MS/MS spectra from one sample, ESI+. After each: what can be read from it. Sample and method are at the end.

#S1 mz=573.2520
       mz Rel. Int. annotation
  573.251      1000 C25H42NaO13+ (precursor)
  473.199        16 C20H34NaO11+ (C5H8O2 lost)
  461.126       164 C17H26NaO13+ (C8H16 lost)
  427.193        15 C19H32NaO9+ (C6H10O4 lost)
  336.224         8
  315.068         8 C11H16NaO9+
  313.162        14 C14H26NaO6+
  239.237         8 C16H31O+
  201.037         8 C6H10NaO6+
  135.117        11 C10H15+
  133.101         7 C10H13+
  123.117        11  C9H15+
  121.101        18  C9H13+
  109.101        20  C8H13+
   97.102        17  C7H13+
   95.086        26  C7H11+
   93.070        13   C7H9+
   85.102        13  C6H13+
   83.086        22  C6H11+
   81.070        26   C6H9+
What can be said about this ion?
Tentative composition C25H42NaO13+. This ion alone may not settle the call. Retention time: 7.0 min.

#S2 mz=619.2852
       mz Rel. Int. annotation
  619.287       158 C27H49NaO12P+ (precursor)
  337.273       347 C21H37O3+
  283.019      1000 C6H13NaO9P+
What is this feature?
Probably LPI 18:2, C27H49O12P, as [M+Na]+. Retention time: 7.1 min.

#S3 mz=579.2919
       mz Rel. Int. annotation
  554.324        66
  353.269        74 C21H37O4+
  337.273       731 C21H37O3+
  336.263        65
  336.245        77
  336.209       122
  327.732        60
  322.269        59
  317.063        92 C9H18O10P+
  263.237       305 C18H31O+
  261.220       133 C18H29O+
  245.226       122 C18H29+
  163.148        80 C12H19+
  161.133        85 C12H17+
  155.010      1000 C3H8O5P+
  149.133        65 C11H17+
  123.117       112  C9H15+
  121.102        66  C9H13+
  109.101       184  C8H13+
   98.984       164  H4O4P+
   95.092        59
   95.086       227  C7H11+
   93.909        69
   81.070       177   C6H9+
   79.055        52   C6H7+
   69.071        65   C5H9+
   68.956        58
   67.055        80   C5H7+
Identity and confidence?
Tentative composition C27H48O11P+. Likely class: Glycerophospholipids. Retention time: 7.0 min.

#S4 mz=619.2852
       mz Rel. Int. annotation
  619.286       149 C27H49NaO12P+ (precursor)
  337.273       270
  283.019      1000 C6H13NaO9P+
Best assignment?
Probably LPI 18:2, C27H49O12P, as [M+Na]+. Retention time: 7.1 min.

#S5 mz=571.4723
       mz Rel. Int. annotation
  571.472      1000 C37H63O4+ (precursor)
  317.248        22 C21H33O2+
  261.221        30 C18H29O+
  159.116        20 C12H15+
  149.132        23 C11H17+
  147.117        24 C11H15+
  145.101        25 C11H13+
  135.117        44 C10H15+
  133.101        38 C10H13+
  131.086        23 C10H11+
  125.132        26  C9H17+
  123.117        20  C9H15+
  121.101       101  C9H13+
  119.086        38  C9H11+
  111.117        56  C8H15+
  109.101        40  C8H13+
  107.086        50  C8H11+
  105.070        36   C8H9+
   98.032        26
   97.102       133  C7H13+
   97.029        56 C5H5O2+
   95.086        73  C7H11+
   93.070       107   C7H9+
   91.055        26   C7H7+
   85.102        30  C6H13+
   83.086       121  C6H11+
   81.070        80   C6H9+
   79.055        49   C6H7+
Annotation?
Tentative composition C37H63O4+. Retention time: 7.0 min.

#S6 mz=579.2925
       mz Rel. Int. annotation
  376.852        58
  337.273       563 C21H37O3+
  336.277        63
  336.219       119
  336.183        86
  317.062        86 C9H18O10P+
  263.236       374 C18H31O+
  245.227       162 C18H29+
  175.149        65 C13H19+
  163.147        48 C12H19+
  155.010      1000 C3H8O5P+
  147.117        60 C11H15+
  123.117       111  C9H15+
  121.102        61  C9H13+
   98.984       107  H4O4P+
   98.978        56
   95.086       164  C7H11+
   83.086        69  C6H11+
   81.071       184   C6H9+
   67.055        50   C5H7+
   58.022        46
Best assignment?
Tentative composition C27H48O11P+. Retention time: 7.1 min.

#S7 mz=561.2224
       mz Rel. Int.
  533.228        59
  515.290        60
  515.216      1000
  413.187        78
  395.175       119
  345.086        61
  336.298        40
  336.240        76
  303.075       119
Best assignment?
Neutral losses: CH2O2 to 515.216. Ranked ion formulas (unconfirmed): C31H33N2O8+ (score 0.56, explains 59%). The first would be C31H32N2O8 as [M+H]+. If C31H33N2O8+: assigned ions: 533.228 C30H33N2O7+, 515.216 C30H31N2O6+, 413.187 C26H25N2O3+, 395.175 C26H23N2O2+, 345.086 C20H13N2O4+, 303.075 C18H11N2O3+. Retention time: 6.9 min.

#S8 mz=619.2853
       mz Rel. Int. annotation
  619.290       159 C27H49NaO12P+ (precursor)
  337.274       337 C21H37O3+
  283.019      1000 C6H13NaO9P+
Best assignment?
Probably LPI 18:2, C27H49O12P, as [M+Na]+. A better scan would help confirm this. Retention time: 7.0 min.

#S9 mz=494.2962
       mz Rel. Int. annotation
  336.232        57
  187.096      1000 C9H15O4+
  115.039        41 C5H7O3+
   99.044       250 C5H7O2+
   97.029        49 C5H5O2+
   81.034       111  C5H5O+
   71.050       108  C4H7O+
   69.071        53   C5H9+
   69.034       418  C4H5O+
   55.055        45   C4H7+
Annotation?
Tentative composition C23H44NO10+. This ion alone may not settle the call. Retention time: 6.9 min.

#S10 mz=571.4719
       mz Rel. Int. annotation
  571.472      1000 C37H63O4+ (precursor)
  317.246        17
  261.222        46 C18H29O+
  173.133        22 C13H17+
  161.132        20 C12H17+
  149.132        32 C11H17+
  147.117        19 C11H15+
  145.101        23 C11H13+
  135.117        64 C10H15+
  133.101        21 C10H13+
  131.086        34 C10H11+
  125.132        25  C9H17+
  123.117        19  C9H15+
  121.101       113  C9H13+
  119.086        43  C9H11+
  111.117        64  C8H15+
  109.101        37  C8H13+
  107.086        66  C8H11+
  105.070        26   C8H9+
   98.032        27
   97.102       148  C7H13+
   97.029        60 C5H5O2+
   95.086        74  C7H11+
   93.070        76   C7H9+
   91.054        31   C7H7+
   83.086       128  C6H11+
   81.070        74   C6H9+
   79.055        54   C6H7+
What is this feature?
Tentative composition C37H63O4+. Retention time: 7.0 min.

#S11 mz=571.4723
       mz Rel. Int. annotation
  571.471      1000 C37H63O4+ (precursor)
  261.222        77 C18H29O+
  161.132        86 C12H17+
  149.133        72 C11H17+
  147.117        68 C11H15+
  135.117       157 C10H15+
  133.102        94 C10H13+
  131.086        72 C10H11+
  125.132        58  C9H17+
  121.101       316  C9H13+
  119.086        97  C9H11+
  111.118       134  C8H15+
  109.102       134  C8H13+
  107.086       199  C8H11+
  105.070        87   C8H9+
   97.102       483  C7H13+
   95.086       296  C7H11+
   93.070       223   C7H9+
   91.055        84   C7H7+
   85.102        59  C6H13+
   83.086       476  C6H11+
   81.070       250   C6H9+
   79.055       200   C6H7+
   71.086       131  C5H11+
   69.071       381   C5H9+
   67.055       155   C5H7+
   57.071       199   C4H9+
   55.055       169   C4H7+
Annotation?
Tentative composition C37H63O4+. Retention time: 6.9 min.

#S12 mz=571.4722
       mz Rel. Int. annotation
  571.471      1000 C37H63O4+ (precursor)
  261.221        87 C18H29O+
  161.133        70 C12H17+
  149.133        52 C11H17+
  147.117        67 C11H15+
  135.117       183 C10H15+
  133.102        64 C10H13+
  131.086        76 C10H11+
  121.101       252  C9H13+
  119.086        99  C9H11+
  111.117       130  C8H15+
  109.102       130  C8H13+
  107.086       222  C8H11+
  105.070        64   C8H9+
   97.102       391  C7H13+
   95.086       215  C7H11+
   93.070       271   C7H9+
   91.055       102   C7H7+
   85.102        83  C6H13+
   83.086       365  C6H11+
   81.070       220   C6H9+
   79.055       120   C6H7+
   71.086       123  C5H11+
   69.071       327   C5H9+
   67.055       220   C5H7+
   67.052        55
   57.071       122   C4H9+
   55.055       153   C4H7+
What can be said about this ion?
Tentative composition C37H63O4+. Retention time: 6.9 min.

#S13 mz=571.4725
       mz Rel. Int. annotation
  571.471      1000 C37H63O4+ (precursor)
  324.868        39
  261.222        73 C18H29O+
  149.132        75 C11H17+
  147.117        37 C11H15+
  135.117       136 C10H15+
  133.101        90 C10H13+
  131.085        60 C10H11+
  121.101       211  C9H13+
  119.086        98  C9H11+
  117.070        59   C9H9+
  111.117       120  C8H15+
  109.101       110  C8H13+
  107.086       137  C8H11+
  105.070        81   C8H9+
   97.102       338  C7H13+
   95.086       244  C7H11+
   93.070       170   C7H9+
   91.055        45   C7H7+
   85.102        52  C6H13+
   83.086       359  C6H11+
   81.070       194   C6H9+
   79.055       165   C6H7+
   71.086       116  C5H11+
   69.071       316   C5H9+
   67.055       225   C5H7+
   57.071       169   C4H9+
   55.055       174   C4H7+
Best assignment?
Tentative composition C37H63O4+. Retention time: 7.0 min.

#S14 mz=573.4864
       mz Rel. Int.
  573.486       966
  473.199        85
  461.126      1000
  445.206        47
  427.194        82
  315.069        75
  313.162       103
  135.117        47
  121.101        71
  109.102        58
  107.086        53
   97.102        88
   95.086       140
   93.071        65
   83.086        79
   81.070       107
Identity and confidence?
The ion is C37H65O4+. A better scan would help confirm this. Retention time: 7.0 min.

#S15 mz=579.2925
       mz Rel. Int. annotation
  477.181        56
  433.852        61
  425.290       122 C24H41O6+ (C3H7O5P lost)
  369.855        66
  337.274       825 C21H37O3+
  336.206        64
  336.152       118
  317.062        81 C9H18O10P+
  263.238       308 C18H31O+
  245.227       172 C18H29+
  243.849        55
  155.010      1000 C3H8O5P+
  149.133        62 C11H17+
  147.117        58 C11H15+
  144.048        51
  139.045        62
  137.133        74 C10H17+
  135.117        73 C10H15+
  123.117       121  C9H15+
  121.101        84  C9H13+
  109.102       160  C8H13+
   98.985       203  H4O4P+
   95.086       187  C7H11+
   93.071        58   C7H9+
   83.086        87  C6H11+
   81.070       223   C6H9+
   69.958        52
   67.055        88   C5H7+
Identity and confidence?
Tentative composition C27H48O11P+. Retention time: 7.1 min.

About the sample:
Organism: Medinilla magnifica
MS platform: Orbitrap Fusion
Setting: botanical garden, adult live plants
Material: leaf
Dataset: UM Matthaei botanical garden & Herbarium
